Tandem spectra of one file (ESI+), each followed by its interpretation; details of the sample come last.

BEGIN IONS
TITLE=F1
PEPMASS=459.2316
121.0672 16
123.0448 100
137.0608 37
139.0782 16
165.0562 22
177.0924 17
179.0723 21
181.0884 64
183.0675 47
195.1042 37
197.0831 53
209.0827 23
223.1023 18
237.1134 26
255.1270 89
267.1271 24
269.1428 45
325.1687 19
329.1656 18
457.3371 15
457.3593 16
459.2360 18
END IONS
Candidate ion formulas, none certain: C25H35N2O4S+ 0.11. Observed at 775 s.

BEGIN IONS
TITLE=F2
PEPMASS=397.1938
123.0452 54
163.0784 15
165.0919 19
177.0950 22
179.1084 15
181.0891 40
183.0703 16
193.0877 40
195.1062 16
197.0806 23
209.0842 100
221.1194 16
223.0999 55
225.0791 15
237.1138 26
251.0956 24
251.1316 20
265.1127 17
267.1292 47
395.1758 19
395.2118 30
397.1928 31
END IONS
Low-mass fragments fit 123.0452 C7H7O2+. Observed at 781 s.

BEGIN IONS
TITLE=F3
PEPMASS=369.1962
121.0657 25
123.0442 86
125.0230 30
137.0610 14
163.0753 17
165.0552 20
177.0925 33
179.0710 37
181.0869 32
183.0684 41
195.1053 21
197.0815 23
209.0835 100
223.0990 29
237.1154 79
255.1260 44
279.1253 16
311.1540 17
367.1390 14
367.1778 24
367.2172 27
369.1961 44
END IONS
Low-mass fragments fit 121.0657 C8H9O+. Candidate ion formulas, none certain: C16H33O7S+ 0.18. Observed at 740 s.

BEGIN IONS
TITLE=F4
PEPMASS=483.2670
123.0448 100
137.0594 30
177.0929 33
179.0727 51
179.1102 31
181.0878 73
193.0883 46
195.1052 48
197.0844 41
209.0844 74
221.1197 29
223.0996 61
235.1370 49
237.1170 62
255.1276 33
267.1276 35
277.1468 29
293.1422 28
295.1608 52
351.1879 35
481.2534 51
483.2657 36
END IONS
Best ion formula, uncertain: C22H40N2NaO8+. The call may need more than this one scan. Observed at 766 s.
Peaks:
- 483.2657: C22H40N2NaO8+ (precursor)
- 351.1879: C16H28N2NaO5+
- 295.1608: C13H24N2NaO4+
- 137.0594: C8H9O2+
- 123.0448: C7H7O2+

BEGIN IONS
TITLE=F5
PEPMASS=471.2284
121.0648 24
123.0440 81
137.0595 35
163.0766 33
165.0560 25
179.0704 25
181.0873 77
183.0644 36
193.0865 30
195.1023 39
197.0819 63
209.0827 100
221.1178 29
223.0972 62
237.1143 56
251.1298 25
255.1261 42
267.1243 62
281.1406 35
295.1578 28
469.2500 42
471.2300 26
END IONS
Candidate ion formulas, none certain: C29H31N2O4+ 0.09. Observed at 786 s.

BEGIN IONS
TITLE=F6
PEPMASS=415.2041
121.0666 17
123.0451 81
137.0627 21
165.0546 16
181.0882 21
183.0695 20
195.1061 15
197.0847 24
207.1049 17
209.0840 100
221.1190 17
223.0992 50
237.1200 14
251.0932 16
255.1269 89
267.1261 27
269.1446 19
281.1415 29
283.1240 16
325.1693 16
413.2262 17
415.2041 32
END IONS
Neutral losses: C6H10O4 to 269.1446. Low-mass fragments fit 123.0451 C7H7O2+. Candidate ion formulas, none certain: C23H31N2O3S+ 0.24. Observed at 761 s.

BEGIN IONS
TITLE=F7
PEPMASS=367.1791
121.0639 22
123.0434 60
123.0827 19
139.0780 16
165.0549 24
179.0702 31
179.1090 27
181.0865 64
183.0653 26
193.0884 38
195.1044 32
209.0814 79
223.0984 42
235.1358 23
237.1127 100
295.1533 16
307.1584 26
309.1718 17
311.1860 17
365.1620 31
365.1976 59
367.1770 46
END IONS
Neutral losses: C2H4O2 to 307.1584, C5H8O4 to 235.1358. Observed at 787 s.

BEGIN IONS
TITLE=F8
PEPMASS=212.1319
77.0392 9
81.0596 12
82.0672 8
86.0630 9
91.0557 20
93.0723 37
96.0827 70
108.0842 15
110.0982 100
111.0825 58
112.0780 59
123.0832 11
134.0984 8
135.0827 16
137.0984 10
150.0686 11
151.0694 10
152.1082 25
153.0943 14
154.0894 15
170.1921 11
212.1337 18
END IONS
No confident match or formula. Observed at 788 s.

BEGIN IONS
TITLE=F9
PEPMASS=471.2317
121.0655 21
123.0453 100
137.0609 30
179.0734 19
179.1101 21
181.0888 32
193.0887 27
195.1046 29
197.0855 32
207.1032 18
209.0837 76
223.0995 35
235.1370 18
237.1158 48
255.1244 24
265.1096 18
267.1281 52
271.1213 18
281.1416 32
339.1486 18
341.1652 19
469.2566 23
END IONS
Candidate ion formulas, none certain: C26H35N2O4S+ 0.12. Observed at 753 s.

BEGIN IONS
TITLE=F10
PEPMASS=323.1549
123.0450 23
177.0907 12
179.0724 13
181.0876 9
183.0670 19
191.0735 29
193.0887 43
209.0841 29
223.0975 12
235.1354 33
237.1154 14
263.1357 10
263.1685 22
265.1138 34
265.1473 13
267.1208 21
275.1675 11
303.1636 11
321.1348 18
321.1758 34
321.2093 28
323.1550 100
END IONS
Neutral losses: C2H4O2 to 263.1357. Low-mass fragments fit 123.0450 C7H7O2+. Observed at 779 s.

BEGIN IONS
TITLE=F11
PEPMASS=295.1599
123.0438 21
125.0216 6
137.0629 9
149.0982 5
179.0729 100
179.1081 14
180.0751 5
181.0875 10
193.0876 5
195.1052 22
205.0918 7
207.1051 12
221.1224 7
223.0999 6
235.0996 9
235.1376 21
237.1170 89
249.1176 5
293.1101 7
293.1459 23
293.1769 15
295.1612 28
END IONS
Neutral losses: C2H4O2 to 235.1376. Candidate ion formulas, none certain: C13H27O5S+ 0.08. Observed at 770 s.

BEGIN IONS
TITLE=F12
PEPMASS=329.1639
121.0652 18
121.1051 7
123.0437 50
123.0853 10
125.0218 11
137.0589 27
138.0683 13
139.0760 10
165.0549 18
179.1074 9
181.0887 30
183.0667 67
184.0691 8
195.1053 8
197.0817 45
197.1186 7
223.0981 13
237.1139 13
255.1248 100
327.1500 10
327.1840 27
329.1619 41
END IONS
No confident match or formula. Observed at 783 s.

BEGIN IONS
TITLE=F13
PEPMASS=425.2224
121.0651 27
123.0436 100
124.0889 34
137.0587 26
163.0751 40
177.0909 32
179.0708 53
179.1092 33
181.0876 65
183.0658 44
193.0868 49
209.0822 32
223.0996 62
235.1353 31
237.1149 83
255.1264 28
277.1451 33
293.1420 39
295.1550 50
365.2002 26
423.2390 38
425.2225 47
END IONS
Neutral losses: C2H4O2 to 365.2002. Observed at 728 s.

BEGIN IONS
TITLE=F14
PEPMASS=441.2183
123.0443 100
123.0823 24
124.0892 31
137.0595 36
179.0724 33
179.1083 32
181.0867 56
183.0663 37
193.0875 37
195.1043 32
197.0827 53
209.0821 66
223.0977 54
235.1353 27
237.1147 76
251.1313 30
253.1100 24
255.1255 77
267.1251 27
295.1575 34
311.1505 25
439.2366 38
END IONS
Neutral losses: C6H10O4 to 295.1575. Candidate ion formulas, none certain: C28H29N2O3+ 0.09. Observed at 727 s.

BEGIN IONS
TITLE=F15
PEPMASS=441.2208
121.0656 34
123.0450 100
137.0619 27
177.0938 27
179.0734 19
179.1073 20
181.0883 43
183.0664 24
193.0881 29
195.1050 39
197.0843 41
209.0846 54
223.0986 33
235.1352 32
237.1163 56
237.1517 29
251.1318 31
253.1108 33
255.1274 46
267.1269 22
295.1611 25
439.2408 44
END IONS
Neutral losses: C6H10O4 to 295.1611. Low-mass fragments fit 123.0450 C7H7O2+. Candidate ion formulas, none certain: C25H33N2O3S+ 0.19. Observed at 758 s.

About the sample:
Organism: Homo sapiens
Instrument: maXis
Extract: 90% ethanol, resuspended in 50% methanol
Method: C18 RP-UHPLC, positive ESI, Bruker maXis Impact HD
Material: feces (swab extract)
Project: feeding study
